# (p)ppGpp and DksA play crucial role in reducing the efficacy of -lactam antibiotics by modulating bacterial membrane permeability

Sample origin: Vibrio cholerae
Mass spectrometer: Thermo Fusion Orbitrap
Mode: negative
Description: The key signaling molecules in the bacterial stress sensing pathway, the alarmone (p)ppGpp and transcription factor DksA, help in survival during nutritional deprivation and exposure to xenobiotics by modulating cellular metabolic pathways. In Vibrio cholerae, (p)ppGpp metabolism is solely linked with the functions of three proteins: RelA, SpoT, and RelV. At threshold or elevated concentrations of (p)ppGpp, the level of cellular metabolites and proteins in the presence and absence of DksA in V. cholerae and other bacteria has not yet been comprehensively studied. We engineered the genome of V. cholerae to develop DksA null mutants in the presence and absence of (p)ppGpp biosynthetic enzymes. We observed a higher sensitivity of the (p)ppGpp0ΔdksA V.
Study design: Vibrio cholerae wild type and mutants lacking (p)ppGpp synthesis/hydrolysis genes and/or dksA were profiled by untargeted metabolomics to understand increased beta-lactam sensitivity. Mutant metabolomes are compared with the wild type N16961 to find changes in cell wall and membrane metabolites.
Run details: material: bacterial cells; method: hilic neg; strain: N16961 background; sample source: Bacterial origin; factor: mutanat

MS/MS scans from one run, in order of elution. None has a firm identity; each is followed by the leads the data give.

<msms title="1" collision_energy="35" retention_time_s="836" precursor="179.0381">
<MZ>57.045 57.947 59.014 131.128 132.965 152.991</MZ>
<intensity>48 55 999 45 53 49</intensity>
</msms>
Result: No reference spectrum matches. Tentative formulas, best first: C6H11O4S- (score 0.30, explains 47%). The spectrum may be mixed.

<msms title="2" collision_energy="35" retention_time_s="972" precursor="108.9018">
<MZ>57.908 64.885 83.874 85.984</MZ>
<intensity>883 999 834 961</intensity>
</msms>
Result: Likely inorganic or metal-containing ion.

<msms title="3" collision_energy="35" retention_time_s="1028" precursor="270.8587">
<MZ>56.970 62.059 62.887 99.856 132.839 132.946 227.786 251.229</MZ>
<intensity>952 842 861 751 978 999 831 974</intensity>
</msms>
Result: Likely inorganic or metal-containing ion.

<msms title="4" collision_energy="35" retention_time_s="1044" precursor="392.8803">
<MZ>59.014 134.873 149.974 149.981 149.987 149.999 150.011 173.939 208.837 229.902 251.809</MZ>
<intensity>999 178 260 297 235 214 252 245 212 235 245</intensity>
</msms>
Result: Likely inorganic or metal-containing ion.

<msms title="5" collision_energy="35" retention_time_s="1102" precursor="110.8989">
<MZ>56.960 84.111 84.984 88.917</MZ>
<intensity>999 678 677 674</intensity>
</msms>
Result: Likely inorganic or metal-containing ion. The spectrum may be mixed.

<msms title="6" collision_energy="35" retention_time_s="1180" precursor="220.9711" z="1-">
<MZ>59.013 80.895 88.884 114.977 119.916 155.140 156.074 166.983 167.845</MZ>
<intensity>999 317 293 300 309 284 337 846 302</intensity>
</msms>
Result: Likely inorganic or metal-containing ion.

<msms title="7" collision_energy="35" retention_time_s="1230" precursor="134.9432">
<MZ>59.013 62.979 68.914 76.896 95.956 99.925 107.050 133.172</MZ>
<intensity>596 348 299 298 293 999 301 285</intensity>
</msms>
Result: Likely inorganic or metal-containing ion. The spectrum may be mixed.

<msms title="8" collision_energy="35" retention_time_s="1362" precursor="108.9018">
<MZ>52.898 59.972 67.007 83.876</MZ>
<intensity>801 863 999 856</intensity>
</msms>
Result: Likely inorganic or metal-containing ion.
